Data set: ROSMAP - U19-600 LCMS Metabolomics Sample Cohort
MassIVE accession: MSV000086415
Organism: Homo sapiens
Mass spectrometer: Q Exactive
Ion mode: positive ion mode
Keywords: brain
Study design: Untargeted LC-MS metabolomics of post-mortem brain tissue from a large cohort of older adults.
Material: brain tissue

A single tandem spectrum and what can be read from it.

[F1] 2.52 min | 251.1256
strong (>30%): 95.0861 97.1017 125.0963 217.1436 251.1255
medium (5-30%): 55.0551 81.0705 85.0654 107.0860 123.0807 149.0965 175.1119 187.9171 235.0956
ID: Likely formula C12H20O4 ([M+Na]+, ion C12H20NaO4+). Confidence 0.83.
Fragment ions: 251.1255 C12H20NaO4+ (precursor); 235.0956 C11H16NaO4+; 175.1119 C12H15O+; 149.0965 C10H13O+; 125.0963 C8H13O+; 123.0807 C8H11O+; 107.0860 C8H11+; 97.1017 C7H13+; 95.0861 C7H11+; 85.0654 C5H9O+; 81.0705 C6H9+; 55.0551 C4H7+
